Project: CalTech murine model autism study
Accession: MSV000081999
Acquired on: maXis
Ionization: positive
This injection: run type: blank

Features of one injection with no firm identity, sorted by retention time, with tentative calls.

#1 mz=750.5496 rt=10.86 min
m=184.0740 i=100
m=750.5609 i=23
m=747.5917 i=18
m=185.0759 i=13
m=611.5425 i=9 C38H75O3S+
m=577.5206 i=9 C37H69O4+
m=387.2899 i=9
m=748.5793 i=8
m=746.6259 i=8
m=748.6214 i=7
m=612.5511 i=6
m=609.5256 i=5 C38H73O3S+
m=575.4955 i=5
m=124.9990 i=4 C2H6O4P+
ID: Best ion formula, uncertain: C40H81NO7PS+. Confidence 0.63.
Ranked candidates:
palmitoyl monothiophosphatidylcholine, CCCCCCCCCCCCCCCC(=O)OCC(COP(=O)([O-])OCC[N+](C)(C)C)SC(=O)CCCCCCCCCCCCCCC as [M+H]+ 0.30
palmitoyl monothiophosphatidylcholine, CCCCCCCCCCCCCCCC(=O)OCC(COP(=O)(O)OCC[N+](C)(C)C)SC(=O)CCCCCCCCCCCCCCC as [M]+ 0.20
other 0.50

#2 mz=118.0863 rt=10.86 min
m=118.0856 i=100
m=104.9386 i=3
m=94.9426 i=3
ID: Best ion formula, uncertain: C5H12NO2+.

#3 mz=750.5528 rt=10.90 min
m=184.0741 i=100
m=750.5623 i=19
m=364.2623 i=16
m=387.2906 i=12
m=185.0748 i=11
m=747.5911 i=11
m=611.5367 i=10
m=577.5241 i=8
m=748.5861 i=7
m=606.5508 i=6
m=125.0001 i=5 C2H6O4P+
m=746.5664 i=5
ID: Tentatively palmitoyl monothiophosphatidylcholine, CCCCCCCCCCCCCCCC(=O)OCC(COP(=O)([O-])OCC[N+](C)(C)C)SC(=O)CCCCCCCCCCCCCCC or a related isomer (C40H80NO7PS, [M+H]+). A better scan would help confirm this. Confidence 0.58.
Ranked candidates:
palmitoyl monothiophosphatidylcholine, CCCCCCCCCCCCCCCC(=O)OCC(COP(=O)([O-])OCC[N+](C)(C)C)SC(=O)CCCCCCCCCCCCCCC as [M+H]+ 0.23
palmitoyl monothiophosphatidylcholine, CCCCCCCCCCCCCCCC(=O)OCC(COP(=O)(O)OCC[N+](C)(C)C)SC(=O)CCCCCCCCCCCCCCC as [M]+ 0.14
other 0.63

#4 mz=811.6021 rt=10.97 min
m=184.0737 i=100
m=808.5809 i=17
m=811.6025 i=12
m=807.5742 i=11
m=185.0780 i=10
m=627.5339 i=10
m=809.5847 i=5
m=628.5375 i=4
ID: Probably PC 38:4, C46H84NO8P, as [M+H]+. The selected precursor is its M+1 isotope peak. Confidence 0.78.

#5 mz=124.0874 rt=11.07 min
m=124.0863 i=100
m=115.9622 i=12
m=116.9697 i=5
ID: Best ion formula, uncertain: C6H10N3+. A better scan would help confirm this.

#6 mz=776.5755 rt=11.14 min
m=184.0734 i=100 C5H15NO4P+
m=776.5737 i=19 C42H83NO9P+ (precursor)
m=124.9998 i=7 C2H6O4P+
m=774.6065 i=6
m=773.5864 i=6
m=387.2878 i=5 C25H39O3+
m=339.2946 i=5
ID: Probably PC 34:1;O, C42H82NO9P, as [M+H]+. Confidence 0.80.

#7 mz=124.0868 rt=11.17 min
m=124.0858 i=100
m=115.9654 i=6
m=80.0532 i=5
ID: Best ion formula, uncertain: C6H10N3+. A better scan would help confirm this.

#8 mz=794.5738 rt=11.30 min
m=184.0745 i=100
m=651.5363 i=95
m=653.5459 i=90
m=792.5538 i=88
m=605.5496 i=79 C39H73O4+
m=652.5413 i=63 C39H75NO4P+
m=606.5580 i=55
m=794.5705 i=54 C45H81NO8P+ (precursor)
m=654.5573 i=45 C39H77NO4P+
m=791.5597 i=27
m=607.5499 i=18
m=790.5647 i=15
m=790.6104 i=13
m=185.0721 i=11
m=339.2924 i=11
m=341.3050 i=11 C21H41O3+
m=655.5592 i=11
m=135.1219 i=7
m=111.1172 i=6 C8H15+
m=105.0699 i=6 C8H9+
m=733.5078 i=5
m=758.5452 i=5 C45H77NO6P+
m=186.0737 i=5
m=359.3244 i=5
m=748.5309 i=5 C43H75NO7P+
m=342.3056 i=5
m=124.9992 i=5 C2H6O4P+
m=793.0246 i=5
ID: Best ion formula, uncertain: C45H81NO8P+. Likely class: Glycerophospholipids. Confidence 0.76.

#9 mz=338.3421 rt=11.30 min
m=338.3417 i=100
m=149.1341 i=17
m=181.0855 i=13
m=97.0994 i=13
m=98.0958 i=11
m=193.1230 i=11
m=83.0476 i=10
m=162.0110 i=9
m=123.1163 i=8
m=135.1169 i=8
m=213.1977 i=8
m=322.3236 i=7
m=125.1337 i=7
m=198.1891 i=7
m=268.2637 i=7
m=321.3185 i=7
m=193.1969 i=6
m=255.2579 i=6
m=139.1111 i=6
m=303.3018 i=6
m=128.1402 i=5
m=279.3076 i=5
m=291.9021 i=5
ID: Best ion formula, uncertain: C22H44NO+. A better scan would help confirm this.

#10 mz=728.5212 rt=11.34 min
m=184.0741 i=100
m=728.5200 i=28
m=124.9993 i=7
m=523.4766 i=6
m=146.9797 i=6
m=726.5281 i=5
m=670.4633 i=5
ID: Best ion formula, uncertain: C38H76NNaO8P+. Likely class: Glycerophospholipids. Confidence 0.87.

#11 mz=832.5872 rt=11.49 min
m=184.0733 i=100 C5H15NO4P+
m=832.5789 i=50 C48H83NO8P+ (precursor)
m=830.5689 i=14
m=146.9818 i=9
m=577.5170 i=8 C37H69O4+
m=649.5171 i=8
m=124.9985 i=8 C2H6O4P+
m=651.5308 i=7
m=647.4952 i=6 C36H72O7P+
m=549.4824 i=5
m=185.0753 i=5
m=829.4499 i=4
ID: Likely formula C48H82NO8P ([M+H]+, ion C48H83NO8P+). Likely class: Glycerophospholipids. Confidence 0.91.

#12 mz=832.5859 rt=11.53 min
m=184.0737 i=100 C5H15NO4P+
m=832.5818 i=37 C48H83NO8P+ (precursor)
m=830.5659 i=19
m=649.5179 i=11
m=773.5130 i=10 C45H74O8P+
m=283.9990 i=8
m=146.9822 i=7
m=772.5136 i=6
m=651.5250 i=5
m=185.0760 i=5
m=771.4988 i=4
m=268.0022 i=4 C10H7NO6P+
m=647.4985 i=4
m=648.5003 i=4
ID: Likely formula C48H82NO8P ([M+H]+, ion C48H83NO8P+). Likely class: Glycerophospholipids. Confidence 0.82.

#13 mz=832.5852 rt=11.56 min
m=184.0738 i=100
m=832.5796 i=53 C48H83NO8P+ (precursor)
m=830.5671 i=49
m=146.9801 i=18
m=647.5020 i=11
m=651.5396 i=10
m=649.5144 i=9
m=773.5082 i=9 C45H74O8P+
m=771.4907 i=7
m=185.0784 i=7
m=575.5032 i=6 C37H67O4+
m=650.5236 i=6
m=549.4803 i=6
m=478.3356 i=5
m=648.5141 i=5
m=125.0007 i=5 C2H6O4P+
m=284.0028 i=5
m=772.5020 i=5
ID: Likely formula C48H82NO8P ([M+H]+, ion C48H83NO8P+). Likely class: Glycerophospholipids. A better scan would help confirm this. Confidence 0.84.

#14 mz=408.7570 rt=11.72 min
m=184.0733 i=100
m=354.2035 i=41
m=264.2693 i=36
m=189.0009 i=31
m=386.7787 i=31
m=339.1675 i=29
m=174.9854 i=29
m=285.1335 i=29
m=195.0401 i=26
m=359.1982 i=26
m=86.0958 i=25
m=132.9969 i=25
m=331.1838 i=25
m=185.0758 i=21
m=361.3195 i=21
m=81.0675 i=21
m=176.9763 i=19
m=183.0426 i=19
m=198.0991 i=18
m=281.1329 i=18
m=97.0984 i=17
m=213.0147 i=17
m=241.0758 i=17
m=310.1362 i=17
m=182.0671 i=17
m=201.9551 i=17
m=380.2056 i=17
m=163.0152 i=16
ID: Not annotated.

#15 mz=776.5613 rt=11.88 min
m=184.0740 i=100
m=146.9818 i=39
m=776.5603 i=37 C45H79NO7P+ (precursor)
m=385.2741 i=33 C25H37O3+
m=774.6103 i=25
m=597.4858 i=19
m=721.4849 i=17
m=86.0966 i=9 C5H12N+
m=774.5372 i=9
m=392.2909 i=9
m=577.5240 i=9
m=386.2834 i=8
m=185.0758 i=8
m=598.4959 i=7
m=599.5091 i=6
m=575.5046 i=6 C37H67O4+
m=773.5312 i=6
m=125.0000 i=5 C2H6O4P+
m=635.5383 i=5 C43H71O3+
m=504.3472 i=5 C26H51NO6P+
m=723.4867 i=4
m=135.1176 i=4 C10H15+
m=508.2831 i=4 C27H43NO6P+
ID: Best ion formula, uncertain: C45H79NO7P+. Likely class: Glycerophospholipids. Confidence 0.63.

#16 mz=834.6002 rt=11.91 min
m=184.0738 i=100
m=832.5747 i=21
m=834.5993 i=19 C48H85NO8P+ (precursor)
m=651.5295 i=11
m=831.5656 i=9
m=577.5186 i=8 C37H69O4+
m=146.9855 i=7
m=649.5151 i=6
m=125.0008 i=5 C2H6O4P+
m=185.0711 i=5
m=647.5039 i=4 C36H72O7P+
ID: Likely formula C48H84NO8P ([M+H]+, ion C48H85NO8P+). Likely class: Glycerophospholipids. A better scan would help confirm this. Confidence 0.90.

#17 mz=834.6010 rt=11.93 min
m=184.0731 i=100 C5H15NO4P+
m=834.6045 i=25 C48H85NO8P+ (precursor)
m=577.5234 i=10
m=832.5958 i=9
m=831.5655 i=8
m=830.5662 i=8
m=650.5150 i=6
m=185.0779 i=5
m=647.5016 i=5 C36H72O7P+
m=648.5021 i=5
m=146.9824 i=4
m=649.5057 i=4
m=125.0001 i=4 C2H6O4P+
m=651.5201 i=4
ID: Likely formula C48H84NO8P ([M+H]+, ion C48H85NO8P+). Likely class: Glycerophospholipids. Confidence 0.99.

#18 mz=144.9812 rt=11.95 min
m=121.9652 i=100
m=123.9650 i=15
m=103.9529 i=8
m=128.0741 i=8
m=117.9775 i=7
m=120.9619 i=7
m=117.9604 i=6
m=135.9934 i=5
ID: Likely inorganic or metal-containing ion. Confidence 0.80.

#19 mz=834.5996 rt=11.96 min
m=184.0735 i=100 C5H15NO4P+
m=834.5964 i=23 C48H85NO8P+ (precursor)
m=832.5782 i=12
m=830.5695 i=7
m=651.5350 i=7
m=577.5196 i=7 C37H69O4+
m=185.0787 i=6
m=124.9995 i=5 C2H6O4P+
m=831.5546 i=5
m=649.5154 i=4
m=654.5510 i=4
ID: Likely formula C48H84NO8P ([M+H]+, ion C48H85NO8P+). Likely class: Glycerophospholipids. Confidence 0.96.
